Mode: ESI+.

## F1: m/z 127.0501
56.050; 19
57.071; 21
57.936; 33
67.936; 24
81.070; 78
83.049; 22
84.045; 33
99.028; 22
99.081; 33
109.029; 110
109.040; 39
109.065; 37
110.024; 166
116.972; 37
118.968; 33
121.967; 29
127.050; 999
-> Ion C5H7N2O2+, likely [M+H]+ of C5H6N2O2; structure open. RT 4.3 min.

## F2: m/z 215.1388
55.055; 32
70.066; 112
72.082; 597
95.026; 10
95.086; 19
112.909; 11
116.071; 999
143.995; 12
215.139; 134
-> Likely Valylproline, CC(C)C(N)C(=O)N1CCCC1C(=O)O or a close isomer (C10H18N2O3, [M+H]+). Class: Carboxylic acids and derivatives. Confidence 0.77. RT 4.2 min.
Fragment ions: m/z 70.066 C4H8N+ | m/z 72.082 C4H10N+ | m/z 116.071 C5H10NO2+ loss of C5H9NO | m/z 215.139 C10H19N2O3+ (precursor)
Chance of each structure for C10H18N2O3 [M+H]+: 77% Valylproline, CC(C)C(N)C(=O)N1CCCC1C(=O)O | 23% other

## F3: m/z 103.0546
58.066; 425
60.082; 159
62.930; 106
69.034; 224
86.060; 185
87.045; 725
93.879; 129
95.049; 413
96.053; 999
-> Tentative composition C8H7+. May be an in-source fragment. Much of the strong signal is not assigned to this ion. RT 4.0 min.

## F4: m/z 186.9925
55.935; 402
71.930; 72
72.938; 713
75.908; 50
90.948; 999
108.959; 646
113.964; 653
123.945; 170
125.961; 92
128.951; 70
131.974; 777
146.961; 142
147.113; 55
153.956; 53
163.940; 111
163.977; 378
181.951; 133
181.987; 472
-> Reads as inorganic or metal-containing ion. Confidence 0.80. RT 4.3 min.

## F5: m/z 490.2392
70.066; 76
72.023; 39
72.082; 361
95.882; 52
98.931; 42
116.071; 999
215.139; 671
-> Tentative composition C21H36N3O10+. Confidence 0.71. RT 4.0 min.
Fragment ions: m/z 70.066 C4H8N+ | m/z 72.082 C4H10N+ | m/z 116.071 C5H10NO2+ | m/z 215.139 C10H19N2O3+

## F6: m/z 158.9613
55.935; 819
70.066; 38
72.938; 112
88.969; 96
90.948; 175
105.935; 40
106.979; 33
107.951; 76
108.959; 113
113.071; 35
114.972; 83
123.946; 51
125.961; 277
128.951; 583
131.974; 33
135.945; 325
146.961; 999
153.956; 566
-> Reads as inorganic or metal-containing ion. Confidence 0.80. RT 3.9 min.

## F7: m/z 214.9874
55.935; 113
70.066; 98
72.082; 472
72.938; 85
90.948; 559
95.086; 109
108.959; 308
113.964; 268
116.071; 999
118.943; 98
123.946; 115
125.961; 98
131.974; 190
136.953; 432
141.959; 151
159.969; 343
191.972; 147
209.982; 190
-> Reads as inorganic or metal-containing ion. Confidence 0.80. RT 4.4 min.

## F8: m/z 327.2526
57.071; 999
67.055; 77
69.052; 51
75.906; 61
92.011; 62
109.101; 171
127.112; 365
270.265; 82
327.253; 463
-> Tentative composition C19H35O4+. RT 4.1 min.
Fragment ions: m/z 57.071 C4H9+ | m/z 67.055 C5H7+ | m/z 109.101 C8H13+ | m/z 127.112 C8H15O+ | m/z 327.253 C19H35O4+ (precursor)

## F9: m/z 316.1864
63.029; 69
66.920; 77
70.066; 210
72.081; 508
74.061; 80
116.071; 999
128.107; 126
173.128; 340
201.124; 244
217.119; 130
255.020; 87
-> Tentatively Thr-Val-Pro, CC(C)C(NC(=O)C(N)C(C)O)C(=O)N1CCCC1C(=O)O or a related isomer (C14H25N3O5, [M+H]+). Class: Carboxylic acids and derivatives. Confidence 0.51. RT 4.1 min.
Fragment ions: m/z 70.066 C4H8N+ | m/z 72.081 C4H10N+ | m/z 74.061 C3H8NO+ | m/z 116.071 C5H10NO2+ | m/z 128.107 C7H14NO+ | m/z 173.128 C8H17N2O2+ | m/z 201.124 C9H17N2O3+ | m/z 217.119 C9H17N2O4+ loss of C5H9NO
Chance of each structure for C14H25N3O5 [M+H]+: 24% Thr-Val-Pro, CC(C)C(NC(=O)C(N)C(C)O)C(=O)N1CCCC1C(=O)O | 9% Val-Thr-Pro, CC(C)C(N)C(=O)NC(C(=O)N1CCCC1C(=O)O)C(C)O | 67% other

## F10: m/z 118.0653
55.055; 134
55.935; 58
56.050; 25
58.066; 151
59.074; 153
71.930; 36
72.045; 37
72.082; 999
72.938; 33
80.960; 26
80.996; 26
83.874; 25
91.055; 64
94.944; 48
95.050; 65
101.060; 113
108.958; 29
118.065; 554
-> The ion is C8H8N+. RT 4.1 min.

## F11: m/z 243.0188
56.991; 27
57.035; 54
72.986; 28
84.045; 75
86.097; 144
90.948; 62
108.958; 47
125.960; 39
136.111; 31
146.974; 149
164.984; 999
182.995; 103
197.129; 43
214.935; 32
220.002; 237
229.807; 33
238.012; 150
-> Reads as iron adduct ion (FeC8H13NO4+). Confidence 0.53. RT 4.3 min.

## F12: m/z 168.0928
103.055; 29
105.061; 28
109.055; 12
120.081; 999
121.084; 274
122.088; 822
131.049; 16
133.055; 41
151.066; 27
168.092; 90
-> Neutral losses: CH2O2 to 122.088. RT 4.0 min.

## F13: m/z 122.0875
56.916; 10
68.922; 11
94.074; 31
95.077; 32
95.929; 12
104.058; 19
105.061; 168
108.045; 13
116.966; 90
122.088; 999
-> Neutral losses: NH3 to 105.061, HCN to 95.077. RT 4.2 min.

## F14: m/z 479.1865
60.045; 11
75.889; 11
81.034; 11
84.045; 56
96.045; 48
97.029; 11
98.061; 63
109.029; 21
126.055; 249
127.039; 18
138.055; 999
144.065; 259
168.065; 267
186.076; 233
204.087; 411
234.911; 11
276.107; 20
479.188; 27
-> Likely (NAG)(NAM)-None, CC(=O)NC1C(OC2C(CO)OC(O)C(NC(C)=O)C2OC(C)C(=O)O)OC(CO)C(O)C1O or a close isomer (C19H32N2O13, [M+H-H2O]+). Confidence 0.82. RT 4.2 min.
Fragment ions: m/z 84.045 C4H6NO+ | m/z 96.045 C5H6NO+ | m/z 98.061 C5H8NO+ | m/z 126.055 C6H8NO2+ | m/z 138.055 C7H8NO2+ | m/z 144.065 C6H10NO3+ | m/z 168.065 C8H10NO3+ | m/z 186.076 C8H12NO4+ | m/z 204.087 C8H14NO5+ | m/z 479.188 C19H31N2O12+ (precursor)
Chance of each structure: 48% (NAG)(NAM)-None, CC(=O)NC1C(OC2C(CO)OC(O)C(NC(C)=O)C2OC(C)C(=O)O)OC(CO)C(O)C1O as [M+H-H2O]+ | 7% (NAG)(anNAM)-None, CC(=O)NC1C(OC2C3COC(O3)C(NC(C)=O)C2OC(C)C(=O)O)OC(CO)C(O)C1O as [M+H]+ | 7% beta-MurNAc-(1->4)-GlcpNAc, CC(=O)NC1C(O)OC(CO)C(OC2OC(CO)C(O)C(OC(C)C(=O)O)C2NC(C)=O)C1O as [M+H-H2O]+ | 3% CC(=O)NC1C(OC(=O)C(C)OC2C(O)C(CO)OC(O)C2NC(C)=O)OC(CO)C(O)C1O as [M+H-H2O]+ | 35% other

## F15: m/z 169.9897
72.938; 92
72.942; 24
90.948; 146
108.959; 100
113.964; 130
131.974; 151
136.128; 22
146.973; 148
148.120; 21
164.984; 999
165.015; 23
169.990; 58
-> Reads as inorganic or metal-containing ion. Confidence 0.80. RT 4.3 min.

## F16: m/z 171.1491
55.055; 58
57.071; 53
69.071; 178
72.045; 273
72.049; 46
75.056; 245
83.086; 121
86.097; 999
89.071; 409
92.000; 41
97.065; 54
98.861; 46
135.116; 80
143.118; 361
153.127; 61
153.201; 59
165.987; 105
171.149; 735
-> Ion C9H19N2O+, likely [M+H]+ of C9H18N2O; structure open. Confidence 0.85. RT 4.3 min.
Fragment ions: m/z 55.055 C4H7+ | m/z 57.071 C4H9+ | m/z 69.071 C5H9+ | m/z 72.045 C3H6NO+ loss of C6H13N | m/z 75.056 C2H7N2O+ loss of C7H12 | m/z 83.086 C6H11+ loss of C3H8N2O | m/z 86.097 C5H12N+ loss of C4H7NO | m/z 89.071 C3H9N2O+ loss of C6H10 | m/z 97.065 C6H9O+ loss of C3H10N2 | m/z 143.118 C7H15N2O+ loss of C2H4 | m/z 171.149 C9H19N2O+ (precursor)

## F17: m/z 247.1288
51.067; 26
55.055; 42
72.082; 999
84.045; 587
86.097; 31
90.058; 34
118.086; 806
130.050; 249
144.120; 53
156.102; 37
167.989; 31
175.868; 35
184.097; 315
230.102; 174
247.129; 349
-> [M+H]+ of C10H18N2O5, probably gamma-glutamylvaline, CC(C)C(NC(=O)CCC(N)C(=O)O)C(=O)O. Confidence 0.71. RT 3.9 min.
Fragment ions: m/z 55.055 C4H7+ | m/z 72.082 C4H10N+ valine immonium | m/z 84.045 C4H6NO+ | m/z 118.086 C5H12NO2+ (piece *NC(C(=O)O)C(C)C) | m/z 130.050 C5H8NO3+ (piece *C(=O)CCC(N)C(=O)O) | m/z 184.097 C9H14NO3+ loss of CH5NO2 | m/z 230.102 C10H16NO5+ loss of NH3 | m/z 247.129 C10H19N2O5+ (precursor)
Chance of each structure for C10H18N2O5 [M+H]+: 71% gamma-glutamylvaline, CC(C)C(NC(=O)CCC(N)C(=O)O)C(=O)O | 4% 2-amino-5-[[(1S)-1-carboxybutyl]amino]-5-oxopentanoic acid, CCCC(NC(=O)CCC(N)C(=O)O)C(=O)O | 25% other

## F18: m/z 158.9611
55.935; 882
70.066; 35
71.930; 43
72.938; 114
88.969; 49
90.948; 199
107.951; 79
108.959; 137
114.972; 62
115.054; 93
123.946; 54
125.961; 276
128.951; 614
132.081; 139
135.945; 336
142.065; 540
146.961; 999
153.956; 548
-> Reads as inorganic or metal-containing ion. Confidence 0.80. RT 4.2 min.

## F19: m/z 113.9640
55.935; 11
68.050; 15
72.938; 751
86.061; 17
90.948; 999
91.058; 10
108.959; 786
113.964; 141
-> Reads as iron adduct ion (FeC2H4NO+). Confidence 0.97. RT 3.9 min.

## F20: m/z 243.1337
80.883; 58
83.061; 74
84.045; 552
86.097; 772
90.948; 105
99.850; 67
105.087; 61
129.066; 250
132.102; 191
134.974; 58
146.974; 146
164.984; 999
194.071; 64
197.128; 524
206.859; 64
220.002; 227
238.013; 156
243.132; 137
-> Tentative composition C11H19N2O4+. Confidence 0.77. RT 4.3 min.
Fragment ions: m/z 83.061 C4H7N2+ | m/z 84.045 C4H6NO+ | m/z 86.097 C5H12N+ | m/z 129.066 C5H9N2O2+ | m/z 132.102 C6H14NO2+ | m/z 197.128 C10H17N2O2+ loss of CH2O2 | m/z 243.132 C11H19N2O4+ (precursor)
Chance of each structure: 15% glutamylisoleucine, CCC(C)C(NC(=O)C(N)CCC(=O)O)C(=O)O as [M+H-H2O]+ | 3% Pyroglutamylleucine, CC(C)CC(NC(=O)C1CCC(=O)N1)C(=O)O as [M+H]+ | 82% other

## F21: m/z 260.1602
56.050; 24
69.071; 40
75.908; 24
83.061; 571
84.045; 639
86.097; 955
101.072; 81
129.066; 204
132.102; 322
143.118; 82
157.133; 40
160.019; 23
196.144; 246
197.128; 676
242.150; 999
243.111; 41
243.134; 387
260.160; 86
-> Ion C11H22N3O4+, likely [M+H]+ of C11H21N3O4; structure open. Confidence 0.99. RT 4.1 min.
Fragment ions: m/z 83.061 C4H7N2+ | m/z 84.045 C4H6NO+ | m/z 86.097 C5H12N+ | m/z 101.072 C4H9N2O+ | m/z 129.066 C5H9N2O2+ | m/z 132.102 C6H14NO2+ | m/z 143.118 C7H15N2O+ | m/z 196.144 C10H18N3O+ loss of CH2O2 + H2O | m/z 197.128 C10H17N2O2+ loss of CH5NO2 | m/z 243.134 C11H19N2O4+ loss of NH3 | m/z 260.160 C11H22N3O4+ (precursor)
Chance of each structure for C11H21N3O4 [M+H]+: 10% Gln-Ile, CCC(C)C(NC(=O)C(N)CCC(N)=O)C(=O)O | 6% Gln-Leu, CC(C)CC(NC(=O)C(N)CCC(N)=O)C(=O)O | 84% other

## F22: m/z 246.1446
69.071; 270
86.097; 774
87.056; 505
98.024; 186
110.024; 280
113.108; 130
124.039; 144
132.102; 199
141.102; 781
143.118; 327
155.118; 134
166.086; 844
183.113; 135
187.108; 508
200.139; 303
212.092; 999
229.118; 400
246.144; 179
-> Ion C10H20N3O4+, likely [M+H]+ of C10H19N3O4; structure open. Class: Carboxylic acids and derivatives. Confidence 1.00. RT 4.2 min.
Fragment ions: m/z 69.071 C5H9+ | m/z 86.097 C5H12N+ | m/z 87.056 C3H7N2O+ | m/z 98.024 C4H4NO2+ | m/z 110.024 C5H4NO2+ | m/z 113.108 C6H13N2+ | m/z 124.039 C6H6NO2+ | m/z 132.102 C6H14NO2+ | m/z 141.102 C7H13N2O+ | m/z 143.118 C7H15N2O+ | m/z 155.118 C8H15N2O+ loss of C2H5NO3 | m/z 166.086 C9H12NO2+ loss of CH8N2O2 | m/z 183.113 C9H15N2O2+ loss of CH5NO2 | m/z 187.108 C8H15N2O3+ loss of C2H5NO | m/z 200.139 C9H18N3O2+ loss of CH2O2 | m/z 246.144 C10H20N3O4+ (precursor)
Chance of each structure for C10H19N3O4 [M+H]+: 18% Asparaginyl-Isoleucine, CCC(C)C(NC(=O)C(N)CC(N)=O)C(=O)O | 4% Asn-Leu, CC(C)CC(NC(=O)C(N)CC(N)=O)C(=O)O | 78% other

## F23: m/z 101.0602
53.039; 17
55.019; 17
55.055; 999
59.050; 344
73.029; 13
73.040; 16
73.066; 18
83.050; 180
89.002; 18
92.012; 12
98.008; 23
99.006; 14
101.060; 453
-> Neutral losses: H2O to 83.050, C2H2O to 59.050, CH2O2 to 55.055. Fragments with one fitting formula: 83.050 C5H7O+. RT 3.9 min.

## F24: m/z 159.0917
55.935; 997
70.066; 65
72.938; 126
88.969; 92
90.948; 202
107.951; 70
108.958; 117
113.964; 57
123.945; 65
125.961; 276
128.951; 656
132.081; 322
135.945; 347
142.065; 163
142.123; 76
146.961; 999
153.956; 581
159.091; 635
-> Reads as inorganic or metal-containing ion. Confidence 0.80. RT 4.3 min.

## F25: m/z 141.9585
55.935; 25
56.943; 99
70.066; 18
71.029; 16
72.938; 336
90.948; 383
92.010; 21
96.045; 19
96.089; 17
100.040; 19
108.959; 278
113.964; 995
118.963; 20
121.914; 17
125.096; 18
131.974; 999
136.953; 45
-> Reads as inorganic or metal-containing ion. Confidence 0.80. RT 4.0 min.

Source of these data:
Acquired on: Q Exactive
Sample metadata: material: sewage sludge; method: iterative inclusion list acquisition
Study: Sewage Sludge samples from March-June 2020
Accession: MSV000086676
